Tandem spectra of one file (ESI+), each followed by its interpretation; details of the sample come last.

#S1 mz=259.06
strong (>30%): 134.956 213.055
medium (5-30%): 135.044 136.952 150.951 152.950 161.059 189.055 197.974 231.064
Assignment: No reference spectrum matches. No confident formula. Elutes at 63 s.

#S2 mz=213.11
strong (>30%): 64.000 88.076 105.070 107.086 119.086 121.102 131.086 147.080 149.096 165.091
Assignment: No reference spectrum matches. No confident formula. Fragments with one fitting formula: 88.076 C4H10NO+. Elutes at 76 s.

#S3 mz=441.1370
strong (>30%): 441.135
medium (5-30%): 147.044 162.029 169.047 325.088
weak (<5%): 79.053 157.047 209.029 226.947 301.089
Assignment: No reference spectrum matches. No confident formula. Elutes at 78 s.

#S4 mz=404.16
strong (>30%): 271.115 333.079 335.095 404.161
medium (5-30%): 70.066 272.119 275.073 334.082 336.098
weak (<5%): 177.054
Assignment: Best ion formula, uncertain: C16H28NaO10+. What was isolated is the M+1 isotope of that ion. Elutes at 82 s.

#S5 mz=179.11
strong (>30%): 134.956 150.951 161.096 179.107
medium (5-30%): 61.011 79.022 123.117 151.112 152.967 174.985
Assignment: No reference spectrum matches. No confident formula. Elutes at 82 s.

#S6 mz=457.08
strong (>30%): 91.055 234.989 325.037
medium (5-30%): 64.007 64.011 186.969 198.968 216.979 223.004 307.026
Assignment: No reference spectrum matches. No confident formula. Fragments with one fitting formula: 91.055 C7H7+. Elutes at 88 s.

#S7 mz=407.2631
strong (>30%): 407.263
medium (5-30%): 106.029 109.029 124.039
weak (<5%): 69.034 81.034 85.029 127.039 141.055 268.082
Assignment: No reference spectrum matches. No confident formula. Fragments with one fitting formula: 141.055 C7H9O3+, 127.039 C6H7O3+, 124.039 C6H6NO2+, 109.029 C6H5O2+, 85.029 C4H5O2+, 81.034 C5H5O+, 69.034 C4H5O+. Elutes at 93 s.

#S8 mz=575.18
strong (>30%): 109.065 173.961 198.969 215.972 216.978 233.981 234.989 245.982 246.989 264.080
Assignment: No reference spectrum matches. No confident formula. Fragments with one fitting formula: 109.065 C7H9O+. Elutes at 96 s.

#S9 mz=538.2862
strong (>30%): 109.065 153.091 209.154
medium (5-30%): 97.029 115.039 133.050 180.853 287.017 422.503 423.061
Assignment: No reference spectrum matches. No confident formula. Fragments with one fitting formula: 133.050 C5H9O4+, 115.039 C5H7O3+, 109.065 C7H9O+, 97.029 C5H5O2+. Elutes at 100 s.

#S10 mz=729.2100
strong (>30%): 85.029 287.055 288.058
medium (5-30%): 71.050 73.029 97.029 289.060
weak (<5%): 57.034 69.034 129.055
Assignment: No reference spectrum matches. No confident formula. Fragments with one fitting formula: 97.029 C5H5O2+, 85.029 C4H5O2+, 73.029 C3H5O2+, 71.050 C4H7O+. Elutes at 104 s.

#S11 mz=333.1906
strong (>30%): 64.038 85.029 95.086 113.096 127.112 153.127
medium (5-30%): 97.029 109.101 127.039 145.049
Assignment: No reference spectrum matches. No confident formula. Fragments with one fitting formula: 153.127 C10H17O+, 127.112 C8H15O+, 127.039 C6H7O3+, 113.096 C7H13O+, 109.101 C8H13+, 97.029 C5H5O2+, 95.086 C7H11+, 85.029 C4H5O2+. Elutes at 108 s.

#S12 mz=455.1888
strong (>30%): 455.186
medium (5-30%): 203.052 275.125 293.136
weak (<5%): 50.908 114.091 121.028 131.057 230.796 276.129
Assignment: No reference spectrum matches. No confident formula. Fragments with one fitting formula: 114.091 C6H12NO+. Elutes at 111 s.

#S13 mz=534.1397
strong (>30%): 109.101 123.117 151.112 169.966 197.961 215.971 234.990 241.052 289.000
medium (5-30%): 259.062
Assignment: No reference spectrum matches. No confident formula. Fragments with one fitting formula: 151.112 C10H15O+, 123.117 C9H15+, 109.101 C8H13+. Elutes at 111 s.

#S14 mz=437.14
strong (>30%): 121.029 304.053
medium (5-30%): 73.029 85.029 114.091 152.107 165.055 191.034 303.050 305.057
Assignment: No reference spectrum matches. No confident formula. Fragments with one fitting formula: 114.091 C6H12NO+, 85.029 C4H5O2+, 73.029 C3H5O2+. Elutes at 121 s.

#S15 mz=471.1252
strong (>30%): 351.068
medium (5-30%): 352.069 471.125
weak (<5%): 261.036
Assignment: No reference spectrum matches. No confident formula. Elutes at 123 s.

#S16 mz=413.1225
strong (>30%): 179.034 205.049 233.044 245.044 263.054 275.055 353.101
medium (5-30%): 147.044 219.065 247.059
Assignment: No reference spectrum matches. No confident formula. Elutes at 124 s.

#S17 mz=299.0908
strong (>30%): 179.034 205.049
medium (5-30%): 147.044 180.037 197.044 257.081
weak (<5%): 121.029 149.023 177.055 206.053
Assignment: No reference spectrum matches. No confident formula. Elutes at 124 s.

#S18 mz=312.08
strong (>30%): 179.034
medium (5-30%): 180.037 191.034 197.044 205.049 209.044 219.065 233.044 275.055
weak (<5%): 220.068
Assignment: Best ion formula, uncertain: C14H15O8+. What was isolated is the M+1 isotope of that ion. Elutes at 124 s.

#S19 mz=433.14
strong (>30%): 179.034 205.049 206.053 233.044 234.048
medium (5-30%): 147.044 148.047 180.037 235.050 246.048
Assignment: Likely calcium adduct ion: CaC12H31N3O9S+. Elutes at 124 s.

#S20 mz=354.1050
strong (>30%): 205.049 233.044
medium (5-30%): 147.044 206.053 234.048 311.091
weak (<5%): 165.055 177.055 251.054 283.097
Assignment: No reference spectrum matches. No confident formula. Elutes at 125 s.

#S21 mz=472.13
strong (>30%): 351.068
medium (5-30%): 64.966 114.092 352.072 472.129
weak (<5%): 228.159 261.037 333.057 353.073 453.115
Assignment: Ion C22H24NaO10+, likely [M+Na]+ of C22H24O10; structure open. What was isolated is the M+1 isotope of that ion. Elutes at 125 s.

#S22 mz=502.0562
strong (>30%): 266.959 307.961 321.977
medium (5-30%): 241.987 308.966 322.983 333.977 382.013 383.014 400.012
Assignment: Reads as inorganic or metal-containing ion. Elutes at 125 s.

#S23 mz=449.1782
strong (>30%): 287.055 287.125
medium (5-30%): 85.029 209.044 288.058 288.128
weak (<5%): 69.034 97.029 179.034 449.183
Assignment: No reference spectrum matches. No confident formula. Fragments with one fitting formula: 85.029 C4H5O2+. Elutes at 128 s.

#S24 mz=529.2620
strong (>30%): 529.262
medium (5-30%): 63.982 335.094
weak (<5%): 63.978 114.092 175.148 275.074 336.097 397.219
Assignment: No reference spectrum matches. No confident formula. Elutes at 133 s.

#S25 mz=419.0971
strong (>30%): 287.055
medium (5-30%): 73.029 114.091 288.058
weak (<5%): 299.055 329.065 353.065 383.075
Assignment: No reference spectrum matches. No confident formula. Fragments with one fitting formula: 114.091 C6H12NO+, 73.029 C3H5O2+. Elutes at 133 s.

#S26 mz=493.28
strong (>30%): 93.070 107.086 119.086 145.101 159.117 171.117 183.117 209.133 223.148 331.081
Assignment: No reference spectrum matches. No confident formula. Fragments with one fitting formula: 171.117 C13H15+, 159.117 C12H15+, 145.101 C11H13+, 119.086 C9H11+, 107.086 C8H11+, 93.070 C7H9+. Elutes at 139 s.

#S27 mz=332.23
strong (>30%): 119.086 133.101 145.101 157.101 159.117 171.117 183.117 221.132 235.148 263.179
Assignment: The ion is C21H31O3+. What was isolated is the M+1 isotope of that ion. Elutes at 141 s.

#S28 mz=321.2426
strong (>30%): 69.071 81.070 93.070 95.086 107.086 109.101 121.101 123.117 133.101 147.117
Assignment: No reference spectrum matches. No confident formula. Fragments with one fitting formula: 147.117 C11H15+, 123.117 C9H15+, 109.101 C8H13+, 107.086 C8H11+, 95.086 C7H11+, 93.070 C7H9+, 81.070 C6H9+, 69.071 C5H9+. Elutes at 141 s.

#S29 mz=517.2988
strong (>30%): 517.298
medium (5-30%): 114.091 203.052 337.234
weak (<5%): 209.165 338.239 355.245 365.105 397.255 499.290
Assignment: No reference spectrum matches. No confident formula. Fragments with one fitting formula: 114.091 C6H12NO+. Elutes at 142 s.

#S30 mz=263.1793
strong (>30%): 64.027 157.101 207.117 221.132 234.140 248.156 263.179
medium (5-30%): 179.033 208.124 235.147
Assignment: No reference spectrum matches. No confident formula. Fragments with one fitting formula: 157.101 C12H13+. Elutes at 142 s.

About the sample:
Source: Euphorbiaceae
MS platform: Q-Exactive Plus
Preparation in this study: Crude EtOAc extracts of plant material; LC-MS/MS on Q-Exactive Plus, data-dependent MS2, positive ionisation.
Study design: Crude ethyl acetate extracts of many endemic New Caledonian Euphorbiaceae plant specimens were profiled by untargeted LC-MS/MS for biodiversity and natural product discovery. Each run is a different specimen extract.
Extract: ethyl acetate
Method: Q-Exactive Plus, ddMS2, positive mode
Material: plant crude extract
Setting: New Caledonia
Project: New Caledonian Euphorbiaceae part2
Accession: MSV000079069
